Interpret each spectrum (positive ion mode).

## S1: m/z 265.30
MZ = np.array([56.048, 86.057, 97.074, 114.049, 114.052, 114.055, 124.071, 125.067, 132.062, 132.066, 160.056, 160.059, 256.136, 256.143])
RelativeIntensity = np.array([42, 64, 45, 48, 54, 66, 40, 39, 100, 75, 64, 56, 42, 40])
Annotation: Unknown. Retention 154 s.

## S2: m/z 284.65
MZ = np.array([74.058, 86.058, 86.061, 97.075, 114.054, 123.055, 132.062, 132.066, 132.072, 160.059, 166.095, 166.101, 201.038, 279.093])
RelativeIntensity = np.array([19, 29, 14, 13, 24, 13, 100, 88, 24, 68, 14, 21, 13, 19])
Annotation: No confident match or formula. Retention 152 s.

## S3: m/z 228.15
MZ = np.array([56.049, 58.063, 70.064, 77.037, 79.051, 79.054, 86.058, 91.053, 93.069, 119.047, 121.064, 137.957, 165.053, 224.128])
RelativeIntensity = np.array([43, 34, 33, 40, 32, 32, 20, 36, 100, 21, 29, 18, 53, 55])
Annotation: Unassigned. Retention 152 s.

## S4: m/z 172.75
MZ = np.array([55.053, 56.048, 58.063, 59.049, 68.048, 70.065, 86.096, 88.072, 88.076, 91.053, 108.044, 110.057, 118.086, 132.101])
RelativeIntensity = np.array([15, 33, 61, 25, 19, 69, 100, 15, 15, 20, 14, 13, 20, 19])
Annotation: Unknown. Retention 151 s.

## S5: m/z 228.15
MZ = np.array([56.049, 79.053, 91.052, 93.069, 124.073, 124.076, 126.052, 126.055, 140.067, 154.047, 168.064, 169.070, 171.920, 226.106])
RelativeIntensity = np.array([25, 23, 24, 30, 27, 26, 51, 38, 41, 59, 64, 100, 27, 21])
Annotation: Unassigned. Retention 156 s.

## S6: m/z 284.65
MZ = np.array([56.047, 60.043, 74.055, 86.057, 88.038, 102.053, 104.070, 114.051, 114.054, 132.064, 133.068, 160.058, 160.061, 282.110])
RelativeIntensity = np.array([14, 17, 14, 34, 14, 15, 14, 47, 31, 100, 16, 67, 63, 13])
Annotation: Unknown. Retention 149 s.

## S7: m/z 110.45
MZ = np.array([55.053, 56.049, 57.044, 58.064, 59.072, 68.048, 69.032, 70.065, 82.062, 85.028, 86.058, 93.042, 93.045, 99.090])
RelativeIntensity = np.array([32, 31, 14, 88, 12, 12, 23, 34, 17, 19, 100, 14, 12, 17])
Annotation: Unassigned. Retention 152 s.

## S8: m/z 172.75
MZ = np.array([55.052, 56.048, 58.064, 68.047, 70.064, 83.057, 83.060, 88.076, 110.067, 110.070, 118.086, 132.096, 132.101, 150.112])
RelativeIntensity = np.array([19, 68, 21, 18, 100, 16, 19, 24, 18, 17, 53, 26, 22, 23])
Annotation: Unassigned. Retention 149 s.

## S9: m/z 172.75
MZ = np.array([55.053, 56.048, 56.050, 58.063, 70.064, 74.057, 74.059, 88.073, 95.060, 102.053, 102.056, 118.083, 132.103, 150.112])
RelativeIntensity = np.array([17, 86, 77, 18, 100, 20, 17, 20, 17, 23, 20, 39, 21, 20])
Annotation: Unassigned. Retention 146 s.

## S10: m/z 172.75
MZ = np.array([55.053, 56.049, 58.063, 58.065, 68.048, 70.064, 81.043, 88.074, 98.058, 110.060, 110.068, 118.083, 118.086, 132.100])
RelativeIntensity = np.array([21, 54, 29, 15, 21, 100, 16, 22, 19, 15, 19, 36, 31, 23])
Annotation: Unassigned. Retention 150 s.

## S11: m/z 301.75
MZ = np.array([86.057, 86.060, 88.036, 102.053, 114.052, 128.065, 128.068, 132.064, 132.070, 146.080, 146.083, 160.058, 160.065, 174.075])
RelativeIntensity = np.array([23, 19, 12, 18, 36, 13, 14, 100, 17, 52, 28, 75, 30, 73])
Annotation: Low-mass fragments fit 86.060 C4H8NO+. Retention 155 s.

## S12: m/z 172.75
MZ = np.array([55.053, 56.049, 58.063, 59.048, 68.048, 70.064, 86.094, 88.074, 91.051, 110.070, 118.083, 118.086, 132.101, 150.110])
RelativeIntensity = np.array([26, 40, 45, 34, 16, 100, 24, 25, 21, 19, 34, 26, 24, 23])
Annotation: No confident match or formula. Retention 151 s.

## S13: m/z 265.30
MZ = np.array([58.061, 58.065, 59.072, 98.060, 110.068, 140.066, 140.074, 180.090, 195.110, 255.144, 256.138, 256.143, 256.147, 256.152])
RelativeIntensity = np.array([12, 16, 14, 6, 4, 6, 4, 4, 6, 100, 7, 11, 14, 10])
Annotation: Low-mass fragments fit 58.065 C3H8N+. Retention 149 s.

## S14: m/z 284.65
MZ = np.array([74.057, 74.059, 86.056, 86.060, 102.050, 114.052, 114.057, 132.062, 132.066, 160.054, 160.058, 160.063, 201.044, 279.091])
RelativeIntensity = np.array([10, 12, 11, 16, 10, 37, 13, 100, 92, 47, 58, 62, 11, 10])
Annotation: No confident match or formula. Retention 150 s.

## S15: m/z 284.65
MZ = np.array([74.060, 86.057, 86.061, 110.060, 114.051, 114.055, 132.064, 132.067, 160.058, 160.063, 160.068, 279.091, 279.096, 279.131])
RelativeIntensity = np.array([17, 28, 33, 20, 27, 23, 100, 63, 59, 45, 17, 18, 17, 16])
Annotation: Low-mass fragments fit 74.060 C3H8NO+. Retention 156 s.

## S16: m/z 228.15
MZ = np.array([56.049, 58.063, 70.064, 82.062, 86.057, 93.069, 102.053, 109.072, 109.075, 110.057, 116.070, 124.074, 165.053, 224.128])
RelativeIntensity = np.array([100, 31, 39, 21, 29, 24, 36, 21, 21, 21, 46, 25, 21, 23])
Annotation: Unknown. Retention 153 s.

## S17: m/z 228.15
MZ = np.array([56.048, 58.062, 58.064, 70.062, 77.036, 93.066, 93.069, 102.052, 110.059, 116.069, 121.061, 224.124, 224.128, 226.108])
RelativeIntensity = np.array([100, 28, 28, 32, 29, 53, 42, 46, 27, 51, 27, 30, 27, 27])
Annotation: Unassigned. Retention 154 s.

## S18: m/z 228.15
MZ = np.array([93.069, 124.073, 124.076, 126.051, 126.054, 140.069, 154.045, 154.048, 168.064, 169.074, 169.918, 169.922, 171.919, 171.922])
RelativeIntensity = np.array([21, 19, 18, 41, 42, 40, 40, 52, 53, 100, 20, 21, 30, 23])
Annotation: No annotation. Retention 156 s.

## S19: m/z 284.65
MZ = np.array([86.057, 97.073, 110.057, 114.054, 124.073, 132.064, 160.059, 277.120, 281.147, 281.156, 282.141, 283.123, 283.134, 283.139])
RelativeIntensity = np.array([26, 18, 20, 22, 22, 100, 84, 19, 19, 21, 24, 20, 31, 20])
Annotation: Unknown. Retention 154 s.

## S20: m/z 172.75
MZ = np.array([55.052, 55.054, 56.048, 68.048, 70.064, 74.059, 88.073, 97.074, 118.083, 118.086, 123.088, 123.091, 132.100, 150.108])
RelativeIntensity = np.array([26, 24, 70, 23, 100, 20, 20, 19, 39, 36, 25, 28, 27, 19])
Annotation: Unknown. Retention 147 s.

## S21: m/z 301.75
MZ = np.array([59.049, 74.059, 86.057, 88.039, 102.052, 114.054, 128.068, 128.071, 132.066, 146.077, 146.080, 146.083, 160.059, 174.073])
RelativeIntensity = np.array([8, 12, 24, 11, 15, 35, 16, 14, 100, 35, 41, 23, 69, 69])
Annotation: Low-mass fragments fit 59.049 C3H7O+. Retention 152 s.

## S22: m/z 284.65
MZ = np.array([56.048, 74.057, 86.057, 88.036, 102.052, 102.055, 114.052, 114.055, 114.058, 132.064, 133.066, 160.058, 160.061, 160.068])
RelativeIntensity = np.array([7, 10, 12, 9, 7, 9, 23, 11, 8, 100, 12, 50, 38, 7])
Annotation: Unassigned. Retention 148 s.

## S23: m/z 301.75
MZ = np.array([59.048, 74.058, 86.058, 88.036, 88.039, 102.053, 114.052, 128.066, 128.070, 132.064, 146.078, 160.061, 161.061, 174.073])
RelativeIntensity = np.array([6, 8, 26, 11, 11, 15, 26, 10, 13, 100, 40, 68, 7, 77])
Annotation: Unassigned. Retention 154 s.

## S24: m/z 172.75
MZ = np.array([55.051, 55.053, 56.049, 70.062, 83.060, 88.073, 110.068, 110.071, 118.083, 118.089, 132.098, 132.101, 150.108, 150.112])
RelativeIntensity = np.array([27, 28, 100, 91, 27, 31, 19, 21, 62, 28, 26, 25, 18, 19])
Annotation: Unassigned. Retention 148 s.

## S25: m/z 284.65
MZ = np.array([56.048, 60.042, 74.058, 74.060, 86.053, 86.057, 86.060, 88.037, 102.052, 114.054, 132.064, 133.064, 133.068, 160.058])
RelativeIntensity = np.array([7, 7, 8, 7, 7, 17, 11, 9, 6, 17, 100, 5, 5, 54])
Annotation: Low-mass fragments fit 74.060 C3H8NO+. Retention 145 s.

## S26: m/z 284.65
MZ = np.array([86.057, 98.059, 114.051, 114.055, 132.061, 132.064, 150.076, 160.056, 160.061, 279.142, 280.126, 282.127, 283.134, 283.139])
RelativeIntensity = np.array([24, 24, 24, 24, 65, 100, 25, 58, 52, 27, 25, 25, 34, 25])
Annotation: Unknown. Retention 152 s.

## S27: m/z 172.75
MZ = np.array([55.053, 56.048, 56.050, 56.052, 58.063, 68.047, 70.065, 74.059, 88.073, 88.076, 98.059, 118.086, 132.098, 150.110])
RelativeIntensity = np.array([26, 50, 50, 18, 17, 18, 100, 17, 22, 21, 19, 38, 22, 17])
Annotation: Unassigned. Retention 149 s.

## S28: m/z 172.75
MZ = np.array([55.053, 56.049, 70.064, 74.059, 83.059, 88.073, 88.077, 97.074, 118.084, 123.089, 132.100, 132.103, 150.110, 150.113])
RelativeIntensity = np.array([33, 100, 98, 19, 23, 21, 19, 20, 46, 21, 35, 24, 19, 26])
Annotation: Unknown. Retention 147 s.

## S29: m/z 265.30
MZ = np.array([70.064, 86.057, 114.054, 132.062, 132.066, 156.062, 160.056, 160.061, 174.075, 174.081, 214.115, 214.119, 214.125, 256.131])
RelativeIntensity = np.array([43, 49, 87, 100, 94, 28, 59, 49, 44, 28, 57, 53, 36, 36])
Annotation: Unassigned. Retention 152 s.

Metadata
Source given for the study: Water
Study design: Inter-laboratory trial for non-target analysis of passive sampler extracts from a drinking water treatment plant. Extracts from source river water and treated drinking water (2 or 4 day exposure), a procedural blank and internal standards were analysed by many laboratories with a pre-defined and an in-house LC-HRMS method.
Material: drinking water passive sampler extract
Method: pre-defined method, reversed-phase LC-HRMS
Keywords: Network
